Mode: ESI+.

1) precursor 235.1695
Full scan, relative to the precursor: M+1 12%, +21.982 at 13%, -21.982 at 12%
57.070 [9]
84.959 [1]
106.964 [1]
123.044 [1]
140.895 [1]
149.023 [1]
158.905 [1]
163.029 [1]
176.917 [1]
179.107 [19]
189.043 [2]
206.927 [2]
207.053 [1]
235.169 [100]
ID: Composition C15H23O2+; not identified further. This scan alone may not settle the call. Eluted at 14.0 min. CE 32.
Chance of each structure for C15H22O2 [M+H]+: Petasol, C=C(C)C1CC2(C)C(=CC1=O)CCC(O)C2C (13%) | 3,5-Ditert-butyl-4-hydroxybenzaldehyde, CC(C)(C)c1cc(C=O)cc(C(C)(C)C)c1O (5%) | something else (82%)
Assigned peaks: 57.070 C4H9+ loss of C11H14O2 | 123.044 C7H7O2+ loss of C8H16 | 179.107 C11H15O2+ loss of C4H8 | 235.169 C15H23O2+ (precursor)

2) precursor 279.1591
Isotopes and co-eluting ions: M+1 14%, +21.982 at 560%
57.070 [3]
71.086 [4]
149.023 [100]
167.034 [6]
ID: [M+H]+ of C16H22O4; a weak lead is MEHP, CCCCC(CC)COC(=O)c1ccccc1C(=O)O or something close to it. Likely class: Benzene and substituted derivatives. Eluted at 14.0 min. CE 32.
Chance of each structure for C16H22O4 [M+H]+: MEHP, CCCCC(CC)COC(=O)c1ccccc1C(=O)O (33%) | Octyl hydrogen phthalate, CCCCCCCCOC(=O)c1ccccc1C(=O)O (4%) | something else (63%)
Assigned peaks: 149.023 C8H5O3+ loss of C8H18O | 167.034 C8H7O4+ loss of C8H16

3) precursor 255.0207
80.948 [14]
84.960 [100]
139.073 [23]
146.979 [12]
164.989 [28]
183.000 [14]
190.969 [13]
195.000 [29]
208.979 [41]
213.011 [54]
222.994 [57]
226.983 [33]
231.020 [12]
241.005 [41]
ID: Reads as calcium adduct ion (CaC6H15O6S+). The spectrum may be mixed. Eluted at 14.0 min. CE 32.

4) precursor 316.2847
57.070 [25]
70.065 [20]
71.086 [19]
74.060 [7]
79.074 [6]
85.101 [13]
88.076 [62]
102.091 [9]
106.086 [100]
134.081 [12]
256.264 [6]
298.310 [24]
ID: C18H38NO3+; most likely C18H37NO3 as [M+H]+. No structure assigned. The spectrum may be mixed. Eluted at 14.0 min. CE 32.
Chance of each structure for C18H37NO3 [M+H]+: N,N-bis(2-hydroxyethyl)tetradecanamide, CCCCCCCCCCCCCC(=O)N(CCO)CCO (25%) | something else (75%)
Assigned peaks: 57.070 C4H9+ | 70.065 C4H8N+ | 71.086 C5H11+ | 74.060 C3H8NO+ | 85.101 C6H13+ | 88.076 C4H10NO+ | 102.091 C5H12NO+ | 106.086 C4H12NO2+ | 134.081 C5H12NO3+ loss of C13H26 | 256.264 C16H34NO+ loss of C2H4O2

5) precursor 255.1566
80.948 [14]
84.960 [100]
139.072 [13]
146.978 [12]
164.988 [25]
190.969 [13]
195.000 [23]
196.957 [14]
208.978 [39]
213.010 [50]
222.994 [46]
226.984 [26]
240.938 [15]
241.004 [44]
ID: Formula: undetermined. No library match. The spectrum may be mixed. Eluted at 14.0 min. CE 32.

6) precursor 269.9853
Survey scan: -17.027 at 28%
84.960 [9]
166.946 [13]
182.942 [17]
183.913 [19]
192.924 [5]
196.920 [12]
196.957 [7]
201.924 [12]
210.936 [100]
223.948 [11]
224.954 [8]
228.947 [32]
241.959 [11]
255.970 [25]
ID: Reads as inorganic or metal-containing ion. Eluted at 14.0 min. CE 32.

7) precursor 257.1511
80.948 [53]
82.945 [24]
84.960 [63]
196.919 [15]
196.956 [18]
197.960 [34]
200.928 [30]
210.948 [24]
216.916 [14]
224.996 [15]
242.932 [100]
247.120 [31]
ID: Reads as inorganic or metal-containing ion. The spectrum may be mixed. Eluted at 14.0 min. CE 32.

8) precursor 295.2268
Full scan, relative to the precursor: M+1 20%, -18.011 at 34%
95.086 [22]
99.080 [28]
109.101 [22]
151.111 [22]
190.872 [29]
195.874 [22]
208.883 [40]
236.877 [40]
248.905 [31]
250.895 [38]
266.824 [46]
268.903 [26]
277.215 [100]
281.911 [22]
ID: Precursor loses H2O to 277.215. Low-mass fragments fit 109.101 C8H13+, 99.080 C6H11O+, 95.086 C7H11+. Formula: undetermined. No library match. Eluted at 14.1 min. CE 32.

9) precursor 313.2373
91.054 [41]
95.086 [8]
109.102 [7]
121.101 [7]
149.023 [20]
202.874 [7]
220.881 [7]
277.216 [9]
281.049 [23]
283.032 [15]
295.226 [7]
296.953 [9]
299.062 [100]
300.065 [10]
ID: Low-mass fragments fit 121.101 C9H13+, 109.102 C8H13+, 95.086 C7H11+, 91.054 C7H7+. Possible markers: 91.054 (benzyl or tropylium). Formula: undetermined. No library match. The spectrum may be mixed. Eluted at 14.1 min. CE 32.

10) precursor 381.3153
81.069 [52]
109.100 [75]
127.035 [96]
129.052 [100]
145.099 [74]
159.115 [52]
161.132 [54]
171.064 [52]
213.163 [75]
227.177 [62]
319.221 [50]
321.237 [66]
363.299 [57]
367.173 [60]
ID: Composition C27H41O+; not identified further. This ion alone may not settle the call. The spectrum may be mixed. Eluted at 14.1 min. CE 32.

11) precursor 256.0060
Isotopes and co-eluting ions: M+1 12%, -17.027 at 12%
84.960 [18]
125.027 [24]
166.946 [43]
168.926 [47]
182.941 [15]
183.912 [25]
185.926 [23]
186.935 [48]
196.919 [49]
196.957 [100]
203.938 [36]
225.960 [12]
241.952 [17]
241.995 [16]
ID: Reads as inorganic or metal-containing ion. Eluted at 14.1 min. CE 32.

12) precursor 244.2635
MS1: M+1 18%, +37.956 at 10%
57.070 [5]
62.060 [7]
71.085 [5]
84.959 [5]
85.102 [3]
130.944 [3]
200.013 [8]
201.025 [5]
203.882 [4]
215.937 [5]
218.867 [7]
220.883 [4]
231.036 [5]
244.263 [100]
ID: C15H34NO+; most likely C15H33NO as [M+H]+. No structure assigned. Eluted at 14.1 min. CE 32.

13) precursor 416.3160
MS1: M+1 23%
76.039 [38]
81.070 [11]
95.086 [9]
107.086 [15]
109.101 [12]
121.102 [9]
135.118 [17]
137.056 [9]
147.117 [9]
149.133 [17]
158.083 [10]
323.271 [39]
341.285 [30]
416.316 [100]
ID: Composition C26H42NO3+; not identified further. Likely class: Steroids and steroid derivatives. Eluted at 14.1 min. CE 32.
Assigned peaks: 76.039 C2H6NO2+ | 81.070 C6H9+ | 95.086 C7H11+ | 107.086 C8H11+ | 109.101 C8H13+ | 121.102 C9H13+ | 135.118 C10H15+ | 147.117 C11H15+ | 149.133 C11H17+ | 416.316 C26H42NO3+ (precursor)

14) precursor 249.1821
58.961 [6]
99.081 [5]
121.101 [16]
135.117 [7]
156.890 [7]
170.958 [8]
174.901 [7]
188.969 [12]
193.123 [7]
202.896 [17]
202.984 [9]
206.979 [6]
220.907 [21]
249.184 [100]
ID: Reads as inorganic or metal-containing ion. The spectrum may be mixed. Eluted at 14.1 min. CE 32.

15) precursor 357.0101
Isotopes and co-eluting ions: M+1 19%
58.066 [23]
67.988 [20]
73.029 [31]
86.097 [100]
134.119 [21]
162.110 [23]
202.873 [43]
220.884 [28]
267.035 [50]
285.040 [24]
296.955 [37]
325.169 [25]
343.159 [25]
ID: Reads as inorganic or metal-containing ion. This scan alone may not settle the call. Eluted at 14.1 min. CE 32.

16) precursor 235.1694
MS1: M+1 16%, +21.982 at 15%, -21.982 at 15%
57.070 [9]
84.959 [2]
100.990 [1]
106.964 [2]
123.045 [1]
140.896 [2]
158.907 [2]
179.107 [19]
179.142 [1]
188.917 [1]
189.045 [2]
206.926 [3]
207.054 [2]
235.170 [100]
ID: Composition C15H23O2+; not identified further. This scan alone may not settle the call. Eluted at 14.1 min. CE 32.
Chance of each structure for C15H22O2 [M+H]+: Petasol, C=C(C)C1CC2(C)C(=CC1=O)CCC(O)C2C (13%) | 3,5-Ditert-butyl-4-hydroxybenzaldehyde, CC(C)(C)c1cc(C=O)cc(C(C)(C)C)c1O (5%) | something else (82%)
Assigned peaks: 57.070 C4H9+ loss of C11H14O2 | 123.045 C7H7O2+ loss of C8H16 | 179.107 C11H15O2+ loss of C4H8 | 235.170 C15H23O2+ (precursor)

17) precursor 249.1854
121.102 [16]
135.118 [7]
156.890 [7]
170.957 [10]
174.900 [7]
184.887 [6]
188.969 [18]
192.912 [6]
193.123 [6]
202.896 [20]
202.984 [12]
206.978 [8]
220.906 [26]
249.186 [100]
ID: Tentative composition C16H25O2+. The spectrum may be mixed. Eluted at 14.1 min. CE 32.

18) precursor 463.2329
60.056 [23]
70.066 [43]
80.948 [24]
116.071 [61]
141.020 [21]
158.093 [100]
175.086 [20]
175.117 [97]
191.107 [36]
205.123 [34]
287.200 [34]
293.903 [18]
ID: Precursor loses C6H8O6 to 287.200. Low-mass fragments fit 116.071 C5H10NO2+. Formula: undetermined. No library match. Eluted at 14.1 min. CE 32.

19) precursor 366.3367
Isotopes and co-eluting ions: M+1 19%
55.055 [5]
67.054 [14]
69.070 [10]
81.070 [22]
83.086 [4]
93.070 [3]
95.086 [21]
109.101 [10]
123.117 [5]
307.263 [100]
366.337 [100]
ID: Tentatively the lipid FA 18:2 ester of choline (C23H44NO2, [M]+). Eluted at 14.1 min. CE 32.
Assigned peaks: 55.055 C4H7+ | 67.054 C5H7+ | 69.070 C5H9+ | 81.070 C6H9+ | 83.086 C6H11+ | 95.086 C7H11+ | 109.101 C8H13+ | 123.117 C9H15+ | 307.263 C20H35O2+ loss of C3H9N | 366.337 C23H44NO2+ (precursor)

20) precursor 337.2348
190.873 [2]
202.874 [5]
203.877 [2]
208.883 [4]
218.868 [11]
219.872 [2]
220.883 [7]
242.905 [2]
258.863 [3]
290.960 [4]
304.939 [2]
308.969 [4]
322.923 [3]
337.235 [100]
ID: Composition C18H34NaO4+; not identified further. This ion alone may not settle the call. The spectrum may be mixed. Eluted at 14.1 min. CE 32.

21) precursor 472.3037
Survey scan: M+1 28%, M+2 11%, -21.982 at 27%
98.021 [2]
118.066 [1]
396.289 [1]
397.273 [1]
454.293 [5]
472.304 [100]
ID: [M+Na]+ of C26H43NO5; best candidate, uncertain: glycodeoxycholic acid, CC(CCC(=O)NCC(=O)O)C1CCC2C3CCC4CC(O)CCC4(C)C3CC(O)C12C. Likely class: Steroids and steroid derivatives. Eluted at 14.1 min. CE 32.
Chance of each structure for C26H43NO5 [M+Na]+: glycodeoxycholic acid, CC(CCC(=O)NCC(=O)O)C1CCC2C3CCC4CC(O)CCC4(C)C3CC(O)C12C (55%) | Glycoursodeoxycholic acid, CC(CCC(=O)NCC(=O)O)C1CCC2C3C(O)CC4CC(O)CCC4(C)C3CCC12C (7%) | Glycohyodeoxycholic acid, CC(CCC(=O)NCC(=O)O)C1CCC2C3CC(O)C4CC(O)CCC4(C)C3CCC12C (4%) | something else (34%)
Assigned peaks: 98.021 C2H5NNaO2+ | 118.066 C8H8N+ | 396.289 C26H38NO2+ loss of H5NaO3 | 397.273 C24H38NaO3+ loss of C2H5NO2 | 454.293 C26H41NNaO4+ loss of H2O | 472.304 C26H43NNaO5+ (precursor)

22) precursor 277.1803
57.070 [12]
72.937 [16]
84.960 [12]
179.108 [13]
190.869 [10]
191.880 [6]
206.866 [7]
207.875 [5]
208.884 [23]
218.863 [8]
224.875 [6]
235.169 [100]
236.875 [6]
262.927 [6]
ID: Precursor loses C2H2O to 235.169. Low-mass fragments fit 57.070 C4H9+. Candidate ion formulas, none certain: C17H25O3+ (22% of fragment height). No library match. The spectrum may be mixed. Eluted at 14.1 min. CE 32.

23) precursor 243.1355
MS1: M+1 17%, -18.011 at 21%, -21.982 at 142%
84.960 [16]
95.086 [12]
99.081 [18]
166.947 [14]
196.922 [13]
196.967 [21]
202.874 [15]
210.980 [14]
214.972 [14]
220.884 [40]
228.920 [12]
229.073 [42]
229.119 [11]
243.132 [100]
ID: Low-mass fragments fit 99.081 C6H11O+, 95.086 C7H11+. Formula: undetermined. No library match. Eluted at 14.1 min. CE 32.

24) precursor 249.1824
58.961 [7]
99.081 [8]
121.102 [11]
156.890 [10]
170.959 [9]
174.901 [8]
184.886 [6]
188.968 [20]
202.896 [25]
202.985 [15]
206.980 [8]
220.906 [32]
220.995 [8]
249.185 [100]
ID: Reads as inorganic or metal-containing ion. The spectrum may be mixed. Eluted at 14.1 min. CE 32.

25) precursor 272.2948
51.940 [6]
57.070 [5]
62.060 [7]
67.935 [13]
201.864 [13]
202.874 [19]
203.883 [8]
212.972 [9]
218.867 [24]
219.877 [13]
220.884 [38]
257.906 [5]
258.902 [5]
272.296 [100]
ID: Tentative composition C17H38NO+. The call may need more than this one scan. Much of the strong signal is not assigned to this ion. The spectrum may be mixed. Eluted at 14.1 min. CE 32.

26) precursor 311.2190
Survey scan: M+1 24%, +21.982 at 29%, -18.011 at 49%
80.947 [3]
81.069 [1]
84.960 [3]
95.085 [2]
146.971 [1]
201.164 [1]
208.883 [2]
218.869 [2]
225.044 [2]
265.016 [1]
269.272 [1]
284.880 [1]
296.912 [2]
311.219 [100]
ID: Tentative composition C16H32NaO4+. This scan alone may not settle the call. Eluted at 14.1 min. CE 32.

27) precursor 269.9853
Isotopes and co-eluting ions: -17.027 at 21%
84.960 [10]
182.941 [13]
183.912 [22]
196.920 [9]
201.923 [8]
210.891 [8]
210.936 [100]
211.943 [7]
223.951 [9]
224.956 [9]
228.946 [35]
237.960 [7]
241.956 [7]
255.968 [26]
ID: Reads as inorganic or metal-containing ion. Eluted at 14.1 min. CE 32.

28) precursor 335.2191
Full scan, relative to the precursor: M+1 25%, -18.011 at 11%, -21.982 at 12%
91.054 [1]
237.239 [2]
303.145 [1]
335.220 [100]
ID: Tentative composition C18H32NaO4+. This scan alone may not settle the call. Eluted at 14.1 min. CE 32.

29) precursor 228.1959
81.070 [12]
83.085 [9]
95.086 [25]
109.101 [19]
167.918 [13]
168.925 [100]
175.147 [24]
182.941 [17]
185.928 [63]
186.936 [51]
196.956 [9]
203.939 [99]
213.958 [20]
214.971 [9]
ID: Tentative composition C13H26NO2+. The call may need more than this one scan. Much of the strong signal is not assigned to this ion. The spectrum may be mixed. Eluted at 14.1 min. CE 32.

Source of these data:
Source: Homo sapiens
Mass spectrometer: Thermo Q Exactive HF-X Orbitrap
Run type: standard
Material: NIST SRM 1950 blood plasma
Sample: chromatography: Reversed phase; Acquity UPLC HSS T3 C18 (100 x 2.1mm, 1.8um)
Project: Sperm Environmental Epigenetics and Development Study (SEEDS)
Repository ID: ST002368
